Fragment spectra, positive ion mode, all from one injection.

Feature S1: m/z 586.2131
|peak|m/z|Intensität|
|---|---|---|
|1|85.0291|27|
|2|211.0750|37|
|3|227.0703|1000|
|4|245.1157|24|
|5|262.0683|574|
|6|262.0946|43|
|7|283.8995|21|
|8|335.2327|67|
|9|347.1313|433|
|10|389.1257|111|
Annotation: Ion C26H36NO14+, likely [M+NH4]+ of C26H32O14; structure open. Another ion of the same compound would help confirm this. It comes off at 202 s.
Assigned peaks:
- 227.0703 C14H11O3+
- 262.0683 C10H14O8+•
- 389.1257 C23H19NO5+•

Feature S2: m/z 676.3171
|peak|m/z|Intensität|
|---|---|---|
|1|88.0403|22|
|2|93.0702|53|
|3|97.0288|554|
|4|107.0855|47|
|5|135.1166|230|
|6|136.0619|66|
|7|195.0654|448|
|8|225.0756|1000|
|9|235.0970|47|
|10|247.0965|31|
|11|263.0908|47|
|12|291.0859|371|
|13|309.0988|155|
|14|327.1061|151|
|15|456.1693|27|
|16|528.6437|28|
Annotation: Formula candidates: C31H50NO15+ (score 0.75, explains 91%). Top candidate: [M+NH4]+ of C31H46O15. Under C31H50NO15+: peaks explained: 327.1061 C15H19O8+, 309.0988 C15H17O7+, 291.0859 C15H15O6+, 263.0908 C14H15O5+, 235.0970 C13H15O4+, 225.0756 C11H13O5+, 195.0654 C10H11O4+, 135.1166 C10H15+, 107.0855 C8H11+, 97.0288 C5H5O2+, 93.0702 C7H9+. It comes off at 339 s.

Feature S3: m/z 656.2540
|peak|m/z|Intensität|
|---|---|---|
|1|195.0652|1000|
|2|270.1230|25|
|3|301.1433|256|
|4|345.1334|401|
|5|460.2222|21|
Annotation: Formula candidates: C34H44NO8P2+ (score 0.24, explains 100%); C25H42N3O17+ (score 0.10, explains 100%). It comes off at 360 s.

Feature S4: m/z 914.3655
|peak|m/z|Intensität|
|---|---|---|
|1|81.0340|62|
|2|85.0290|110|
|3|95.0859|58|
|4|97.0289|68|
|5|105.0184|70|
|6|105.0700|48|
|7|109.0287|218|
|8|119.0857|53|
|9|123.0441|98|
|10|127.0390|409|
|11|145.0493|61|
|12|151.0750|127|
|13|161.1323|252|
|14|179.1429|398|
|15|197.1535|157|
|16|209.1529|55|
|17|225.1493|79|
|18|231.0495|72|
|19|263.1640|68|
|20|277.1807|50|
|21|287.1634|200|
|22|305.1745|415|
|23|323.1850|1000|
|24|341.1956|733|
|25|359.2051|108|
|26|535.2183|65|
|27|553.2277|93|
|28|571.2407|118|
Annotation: Small ions: 161.1323 C12H17+, 119.0857 C9H11+, 109.0287 C6H5O2+, 105.0184 C3H5O4+, 97.0289 C5H5O2+, 95.0859 C7H11+, 85.0290 C4H5O2+, 81.0340 C5H5O+. It comes off at 363 s.

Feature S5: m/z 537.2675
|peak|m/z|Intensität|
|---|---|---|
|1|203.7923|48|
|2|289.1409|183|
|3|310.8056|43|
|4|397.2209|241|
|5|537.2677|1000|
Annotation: Best ion formula, uncertain: C26H42NaO10+. This scan alone may not settle the call. It comes off at 365 s.
Assigned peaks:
- 289.1409 C15H22NaO4+
- 537.2677 precursor

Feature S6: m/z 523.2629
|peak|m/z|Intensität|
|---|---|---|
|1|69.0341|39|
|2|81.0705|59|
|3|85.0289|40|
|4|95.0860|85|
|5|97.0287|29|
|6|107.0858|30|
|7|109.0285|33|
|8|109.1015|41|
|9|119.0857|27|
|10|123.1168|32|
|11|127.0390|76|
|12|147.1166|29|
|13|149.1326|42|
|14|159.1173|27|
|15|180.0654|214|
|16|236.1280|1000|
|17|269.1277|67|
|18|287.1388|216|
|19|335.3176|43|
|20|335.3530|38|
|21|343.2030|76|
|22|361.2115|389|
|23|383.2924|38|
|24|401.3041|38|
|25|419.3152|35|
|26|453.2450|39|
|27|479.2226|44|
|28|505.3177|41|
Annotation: Neutral losses: C6H10O5 to 361.2115. Small ions: 95.0860 C7H11+, 81.0705 C6H9+. It comes off at 352 s.

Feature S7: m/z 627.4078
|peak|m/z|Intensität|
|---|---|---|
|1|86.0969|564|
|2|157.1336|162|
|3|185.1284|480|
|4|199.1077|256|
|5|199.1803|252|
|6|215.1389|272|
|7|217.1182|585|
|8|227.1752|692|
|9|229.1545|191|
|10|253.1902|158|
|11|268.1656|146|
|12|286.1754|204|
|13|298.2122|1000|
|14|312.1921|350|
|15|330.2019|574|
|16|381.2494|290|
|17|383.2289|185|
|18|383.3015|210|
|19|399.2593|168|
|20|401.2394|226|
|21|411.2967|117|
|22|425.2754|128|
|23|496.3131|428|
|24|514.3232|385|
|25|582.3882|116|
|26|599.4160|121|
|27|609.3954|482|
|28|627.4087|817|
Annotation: Neutral losses: CH3NO to 582.3882. Small ions: 86.0969 C5H12N+. Commonly read as 86.0969 (leucine or isoleucine immonium), though other structures fit. It comes off at 365 s.

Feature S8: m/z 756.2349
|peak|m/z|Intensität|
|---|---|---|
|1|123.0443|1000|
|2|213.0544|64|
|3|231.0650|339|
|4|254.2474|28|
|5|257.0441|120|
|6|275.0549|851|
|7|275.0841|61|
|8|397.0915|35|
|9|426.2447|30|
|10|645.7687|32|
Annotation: Ion C33H42NO19+, likely [M+NH4]+ of C33H38O19; structure open. Class: Organooxygen compounds. It comes off at 256 s.
Assigned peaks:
- 123.0443 C7H7O2+
- 213.0544 C13H9O3+
- 231.0650 C13H11O4+
- 257.0441 C14H9O5+
- 275.0549 C14H11O6+

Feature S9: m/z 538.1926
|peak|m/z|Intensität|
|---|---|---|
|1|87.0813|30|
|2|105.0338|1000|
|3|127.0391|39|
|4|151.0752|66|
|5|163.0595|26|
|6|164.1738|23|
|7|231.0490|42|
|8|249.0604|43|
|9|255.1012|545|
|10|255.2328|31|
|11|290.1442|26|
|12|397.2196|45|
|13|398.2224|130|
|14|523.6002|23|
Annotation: Best ion formula, uncertain: C25H32NO12+. It comes off at 364 s.
Assigned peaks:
- 105.0338 C7H5O+
- 151.0752 C9H11O2+
- 231.0490 C9H11O7+
- 249.0604 C9H13O8+
- 255.1012 C16H15O3+

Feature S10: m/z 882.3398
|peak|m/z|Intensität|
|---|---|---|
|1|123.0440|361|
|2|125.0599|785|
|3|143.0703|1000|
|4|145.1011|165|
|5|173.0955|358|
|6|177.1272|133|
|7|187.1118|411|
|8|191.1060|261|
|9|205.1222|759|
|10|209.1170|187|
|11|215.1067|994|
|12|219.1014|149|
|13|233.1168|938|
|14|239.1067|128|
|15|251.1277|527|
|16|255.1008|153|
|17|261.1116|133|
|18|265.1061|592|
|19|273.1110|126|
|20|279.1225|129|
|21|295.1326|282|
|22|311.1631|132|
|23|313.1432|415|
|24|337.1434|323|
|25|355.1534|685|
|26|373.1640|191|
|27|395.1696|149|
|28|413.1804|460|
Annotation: Best ion formula, uncertain: C41H56NO20+. Another ion of the same compound would help confirm this. It comes off at 324 s.
Assigned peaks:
- 123.0440 C7H7O2+
- 125.0599 C7H9O2+
- 143.0703 C7H11O3+
- 145.1011 C11H13+
- 173.0955 C12H13O+
- 177.1272 C12H17O+
- 187.1118 C13H15O+
- 191.1060 C12H15O2+
- 205.1222 C13H17O2+
- 209.1170 C12H17O3+
- 215.1067 C14H15O2+
- 219.1014 C13H15O3+
- 233.1168 C14H17O3+
- 239.1067 C16H15O2+
- 251.1277 C14H19O4+
- 255.1008 C16H15O3+
- 261.1116 C15H17O4+
- 265.1061 C14H17O5+
- 273.1110 C16H17O4+
- 279.1225 C15H19O5+
- 295.1326 C19H19O3+
- 311.1631 C20H23O3+
- 313.1432 C19H21O4+
- 337.1434 C21H21O4+
- 355.1534 C21H23O5+
- 373.1640 C21H25O6+
- 395.1696 C20H27O8+
- 413.1804 C20H29O9+

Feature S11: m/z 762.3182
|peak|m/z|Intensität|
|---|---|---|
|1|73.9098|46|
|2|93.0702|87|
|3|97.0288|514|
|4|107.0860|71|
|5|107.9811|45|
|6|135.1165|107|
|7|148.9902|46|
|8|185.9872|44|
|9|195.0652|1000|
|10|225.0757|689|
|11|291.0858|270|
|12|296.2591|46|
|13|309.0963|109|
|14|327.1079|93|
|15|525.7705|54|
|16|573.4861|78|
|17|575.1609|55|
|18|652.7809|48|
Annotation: Ion C34H52NO18+, likely [M+NH4]+ of C34H48O18; structure open. It comes off at 357 s.
Assigned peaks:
- 93.0702 C7H9+
- 97.0288 C5H5O2+
- 107.0860 C8H11+
- 135.1165 C10H15+
- 195.0652 C10H11O4+
- 225.0757 C11H13O5+
- 291.0858 C15H15O6+
- 296.2591 C18H34NO2+
- 309.0963 C15H17O7+
- 327.1079 C15H19O8+
- 575.1609 C24H31O16+ loss of C10H21NO2

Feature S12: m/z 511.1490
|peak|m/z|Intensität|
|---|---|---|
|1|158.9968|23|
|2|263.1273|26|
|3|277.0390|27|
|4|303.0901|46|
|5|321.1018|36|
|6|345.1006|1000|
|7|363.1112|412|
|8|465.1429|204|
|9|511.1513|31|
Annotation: Neutral losses: CH2O2 to 465.1429. Formula candidates: C20H33O11P2+ (score 0.36, explains 100%); C25H29NaO8P+ (score 0.29, explains 97%); C21H27N4O9S+ (score 0.12, explains 94%). It comes off at 249 s.

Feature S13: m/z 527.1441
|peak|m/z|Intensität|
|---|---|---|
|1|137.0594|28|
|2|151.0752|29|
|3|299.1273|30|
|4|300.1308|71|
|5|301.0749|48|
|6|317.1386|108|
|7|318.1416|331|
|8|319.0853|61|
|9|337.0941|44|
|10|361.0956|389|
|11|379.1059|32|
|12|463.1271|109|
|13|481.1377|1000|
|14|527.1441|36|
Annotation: Neutral losses: CH2O2 to 481.1377, CH2O2 + H2O to 463.1271. Formula candidates: C29H23N2O8+ (score 0.55, explains 100%). Top candidate: [M+H]+ of C29H22N2O8. It comes off at 229 s.

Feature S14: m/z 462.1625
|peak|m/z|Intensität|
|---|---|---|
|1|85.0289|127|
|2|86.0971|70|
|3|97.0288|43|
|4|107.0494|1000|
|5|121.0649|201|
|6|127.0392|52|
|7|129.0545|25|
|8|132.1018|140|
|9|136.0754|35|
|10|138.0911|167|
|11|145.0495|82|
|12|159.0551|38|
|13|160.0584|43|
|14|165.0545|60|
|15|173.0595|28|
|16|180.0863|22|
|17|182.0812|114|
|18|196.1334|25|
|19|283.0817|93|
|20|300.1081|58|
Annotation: Small ions: 121.0649 C8H9O+, 107.0494 C7H7O+, 86.0971 C5H12N+, 85.0289 C4H5O2+. Formula candidates: C19H28NO12+ (score 0.28, explains 93%). It comes off at 116 s.

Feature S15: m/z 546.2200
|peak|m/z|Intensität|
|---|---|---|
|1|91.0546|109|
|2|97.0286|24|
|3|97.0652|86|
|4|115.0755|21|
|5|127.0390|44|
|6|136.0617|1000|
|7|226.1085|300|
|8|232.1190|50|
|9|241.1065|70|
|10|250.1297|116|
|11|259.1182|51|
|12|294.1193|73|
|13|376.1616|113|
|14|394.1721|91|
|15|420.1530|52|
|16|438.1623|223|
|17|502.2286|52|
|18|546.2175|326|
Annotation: Small ions: 97.0652 C6H9O+, 91.0546 C7H7+. It comes off at 270 s.

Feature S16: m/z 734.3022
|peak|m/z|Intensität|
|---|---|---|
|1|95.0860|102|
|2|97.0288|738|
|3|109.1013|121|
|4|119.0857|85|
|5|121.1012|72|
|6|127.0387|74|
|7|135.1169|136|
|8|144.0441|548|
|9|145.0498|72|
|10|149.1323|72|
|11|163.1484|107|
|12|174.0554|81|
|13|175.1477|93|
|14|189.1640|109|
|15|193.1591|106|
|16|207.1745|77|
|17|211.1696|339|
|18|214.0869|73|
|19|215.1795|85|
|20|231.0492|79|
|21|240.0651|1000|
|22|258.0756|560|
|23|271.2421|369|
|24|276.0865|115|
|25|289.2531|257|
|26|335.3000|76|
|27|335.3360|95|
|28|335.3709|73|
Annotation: Small ions: 163.1484 C12H19+, 149.1323 C11H17+, 135.1169 C10H15+, 121.1012 C9H13+, 119.0857 C9H11+, 109.1013 C8H13+, 97.0288 C5H5O2+, 95.0860 C7H11+. Formula candidates: C36H48NO15+ (score 0.42, explains 97%). It comes off at 364 s.

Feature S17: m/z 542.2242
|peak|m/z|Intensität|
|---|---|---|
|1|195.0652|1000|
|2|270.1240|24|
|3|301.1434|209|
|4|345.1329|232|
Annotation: Best ion formula, uncertain: C25H36NO12+. Another ion of the same compound would help confirm this. It comes off at 347 s.
Assigned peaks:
- 195.0652 C10H11O4+
- 301.1434 C18H21O4+
- 345.1329 C19H21O6+ loss of C6H15NO6

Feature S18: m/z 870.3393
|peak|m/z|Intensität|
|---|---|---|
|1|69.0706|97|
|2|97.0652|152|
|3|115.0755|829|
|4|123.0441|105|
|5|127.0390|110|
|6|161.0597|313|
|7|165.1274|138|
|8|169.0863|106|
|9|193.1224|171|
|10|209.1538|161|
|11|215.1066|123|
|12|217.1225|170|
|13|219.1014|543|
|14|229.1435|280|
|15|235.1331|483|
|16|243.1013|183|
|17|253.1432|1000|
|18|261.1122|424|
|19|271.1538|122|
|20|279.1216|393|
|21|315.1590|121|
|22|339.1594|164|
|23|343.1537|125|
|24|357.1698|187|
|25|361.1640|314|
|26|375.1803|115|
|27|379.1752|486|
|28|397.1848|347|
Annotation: Small ions: 115.0755 C6H11O2+, 97.0652 C6H9O+, 69.0706 C5H9+. It comes off at 319 s.

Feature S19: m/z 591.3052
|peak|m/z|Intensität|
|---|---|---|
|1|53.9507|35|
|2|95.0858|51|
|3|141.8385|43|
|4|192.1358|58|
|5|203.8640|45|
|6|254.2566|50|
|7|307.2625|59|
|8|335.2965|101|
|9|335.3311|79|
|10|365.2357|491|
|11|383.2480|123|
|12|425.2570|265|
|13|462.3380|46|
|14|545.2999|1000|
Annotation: Neutral losses: CH2O2 to 545.2999. Small ions: 95.0858 C7H11+. It comes off at 333 s.

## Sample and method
Species: Origanum
Mass spectrometer: Orbitrap Fusion
This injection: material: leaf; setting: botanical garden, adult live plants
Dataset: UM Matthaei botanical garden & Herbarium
Tags: Plant peptides
Repository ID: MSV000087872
